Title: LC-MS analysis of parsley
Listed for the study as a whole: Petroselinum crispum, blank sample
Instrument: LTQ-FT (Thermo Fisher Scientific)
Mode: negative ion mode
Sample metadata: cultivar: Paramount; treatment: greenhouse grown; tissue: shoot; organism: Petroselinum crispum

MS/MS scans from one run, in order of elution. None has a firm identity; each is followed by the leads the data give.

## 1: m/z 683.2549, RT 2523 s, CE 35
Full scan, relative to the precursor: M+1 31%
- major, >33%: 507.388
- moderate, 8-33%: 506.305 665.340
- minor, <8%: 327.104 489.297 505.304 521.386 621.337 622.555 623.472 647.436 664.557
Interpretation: Best ion formula, uncertain: C32H43O16-. Some main peaks are unassigned, so the spectrum may be mixed.

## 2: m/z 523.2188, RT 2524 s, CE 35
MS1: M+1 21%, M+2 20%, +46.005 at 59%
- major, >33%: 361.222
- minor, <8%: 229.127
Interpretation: Best ion formula, uncertain: C26H35O11-. A better scan would help confirm this.

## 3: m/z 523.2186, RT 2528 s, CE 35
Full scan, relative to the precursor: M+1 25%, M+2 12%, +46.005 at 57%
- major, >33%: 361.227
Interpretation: Best ion formula, uncertain: C26H35O11-. A better scan would help confirm this.

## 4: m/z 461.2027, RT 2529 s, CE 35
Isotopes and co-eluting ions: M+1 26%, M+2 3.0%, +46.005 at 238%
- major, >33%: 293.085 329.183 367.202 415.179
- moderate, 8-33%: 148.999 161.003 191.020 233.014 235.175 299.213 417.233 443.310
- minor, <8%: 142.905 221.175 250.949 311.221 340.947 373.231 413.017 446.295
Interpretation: Best ion formula, uncertain: C21H33O11-. Some main peaks are unassigned, so the spectrum may be mixed.

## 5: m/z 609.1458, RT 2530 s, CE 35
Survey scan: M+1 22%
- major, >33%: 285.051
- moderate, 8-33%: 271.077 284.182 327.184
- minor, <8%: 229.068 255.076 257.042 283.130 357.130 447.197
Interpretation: Best ion formula, uncertain: C27H29O16-. A better scan would help confirm this. Some main peaks are unassigned, so the spectrum may be mixed.

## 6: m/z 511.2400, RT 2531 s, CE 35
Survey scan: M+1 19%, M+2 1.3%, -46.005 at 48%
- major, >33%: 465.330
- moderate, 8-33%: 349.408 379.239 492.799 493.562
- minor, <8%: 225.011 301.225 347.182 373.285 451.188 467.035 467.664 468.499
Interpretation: Best ion formula, uncertain: C22H39O13-. A better scan would help confirm this. Some main peaks are unassigned, so the spectrum may be mixed.

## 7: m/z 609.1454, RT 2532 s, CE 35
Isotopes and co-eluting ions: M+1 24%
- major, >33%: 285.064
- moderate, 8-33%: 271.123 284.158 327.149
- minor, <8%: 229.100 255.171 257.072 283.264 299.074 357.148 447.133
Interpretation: Composition C27H29O16-; not identified further. A better scan would help confirm this.

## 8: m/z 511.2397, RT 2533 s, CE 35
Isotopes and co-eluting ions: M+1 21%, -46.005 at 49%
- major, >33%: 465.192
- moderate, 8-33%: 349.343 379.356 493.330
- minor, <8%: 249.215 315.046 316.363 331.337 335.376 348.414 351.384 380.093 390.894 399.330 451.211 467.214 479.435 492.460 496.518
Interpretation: Best ion formula, uncertain: C22H39O13-. A better scan would help confirm this. Some main peaks are unassigned, so the spectrum may be mixed.

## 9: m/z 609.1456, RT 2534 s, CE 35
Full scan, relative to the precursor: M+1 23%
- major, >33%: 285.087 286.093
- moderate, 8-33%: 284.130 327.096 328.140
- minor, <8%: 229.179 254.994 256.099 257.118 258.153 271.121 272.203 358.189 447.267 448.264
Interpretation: Best ion formula, uncertain: C27H29O16-. A better scan would help confirm this. Some main peaks are unassigned, so the spectrum may be mixed.

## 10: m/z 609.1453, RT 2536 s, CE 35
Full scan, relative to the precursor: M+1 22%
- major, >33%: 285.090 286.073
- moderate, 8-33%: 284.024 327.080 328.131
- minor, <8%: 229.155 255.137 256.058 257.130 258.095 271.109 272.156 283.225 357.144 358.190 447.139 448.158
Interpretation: Composition C27H29O16-; not identified further. A better scan would help confirm this.

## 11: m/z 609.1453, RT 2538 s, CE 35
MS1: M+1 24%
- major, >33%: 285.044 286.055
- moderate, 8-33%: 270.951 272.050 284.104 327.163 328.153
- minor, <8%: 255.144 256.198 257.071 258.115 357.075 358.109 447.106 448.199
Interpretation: Composition C27H29O16-; not identified further. A better scan would help confirm this.

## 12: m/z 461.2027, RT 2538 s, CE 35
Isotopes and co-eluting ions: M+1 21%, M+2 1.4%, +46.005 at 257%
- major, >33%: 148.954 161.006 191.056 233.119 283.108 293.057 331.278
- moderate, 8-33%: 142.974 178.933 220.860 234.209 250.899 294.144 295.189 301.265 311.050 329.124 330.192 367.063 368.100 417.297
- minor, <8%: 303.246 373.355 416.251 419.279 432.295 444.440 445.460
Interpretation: Best ion formula, uncertain: C21H33O11-. Some main peaks are unassigned, so the spectrum may be mixed.

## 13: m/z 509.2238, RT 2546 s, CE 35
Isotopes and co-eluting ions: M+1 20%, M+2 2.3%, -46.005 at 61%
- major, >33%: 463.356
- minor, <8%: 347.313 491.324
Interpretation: Best ion formula, uncertain: C22H37O13-. Some main peaks are unassigned, so the spectrum may be mixed.

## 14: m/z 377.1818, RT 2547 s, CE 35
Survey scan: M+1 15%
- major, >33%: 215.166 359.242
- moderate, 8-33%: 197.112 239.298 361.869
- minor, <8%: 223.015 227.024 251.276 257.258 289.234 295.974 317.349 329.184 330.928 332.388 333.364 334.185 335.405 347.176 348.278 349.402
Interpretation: Best ion formula, uncertain: C17H29O9-. Some main peaks are unassigned, so the spectrum may be mixed.

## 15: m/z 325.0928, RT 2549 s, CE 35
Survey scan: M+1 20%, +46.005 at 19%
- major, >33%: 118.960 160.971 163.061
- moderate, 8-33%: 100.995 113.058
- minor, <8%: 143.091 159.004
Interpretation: Best ion formula, uncertain: C15H17O8-. This ion alone may not settle the call. Some main peaks are unassigned, so the spectrum may be mixed.

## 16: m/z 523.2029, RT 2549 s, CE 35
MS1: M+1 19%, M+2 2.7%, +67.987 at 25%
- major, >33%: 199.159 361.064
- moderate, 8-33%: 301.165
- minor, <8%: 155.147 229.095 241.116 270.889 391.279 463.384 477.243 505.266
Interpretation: Best ion formula, uncertain: C22H35O14-. This ion alone may not settle the call.
Annotated peaks: 361.064 C10H17O14- | 301.165 C15H25O6-

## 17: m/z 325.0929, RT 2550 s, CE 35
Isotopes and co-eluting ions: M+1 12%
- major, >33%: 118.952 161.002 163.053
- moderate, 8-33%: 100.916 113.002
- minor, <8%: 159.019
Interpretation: Best ion formula, uncertain: C15H17O8-. This ion alone may not settle the call. Some main peaks are unassigned, so the spectrum may be mixed.

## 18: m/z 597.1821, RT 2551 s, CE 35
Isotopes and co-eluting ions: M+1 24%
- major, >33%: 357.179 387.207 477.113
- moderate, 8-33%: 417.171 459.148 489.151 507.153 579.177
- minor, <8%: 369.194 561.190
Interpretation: Best ion formula, uncertain: C27H33O15-. A better scan would help confirm this. Some main peaks are unassigned, so the spectrum may be mixed.

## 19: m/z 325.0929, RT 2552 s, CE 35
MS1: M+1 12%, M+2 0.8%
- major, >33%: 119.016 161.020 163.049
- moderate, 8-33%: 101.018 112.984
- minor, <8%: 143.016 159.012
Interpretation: Best ion formula, uncertain: C15H17O8-. This ion alone may not settle the call. Some main peaks are unassigned, so the spectrum may be mixed.
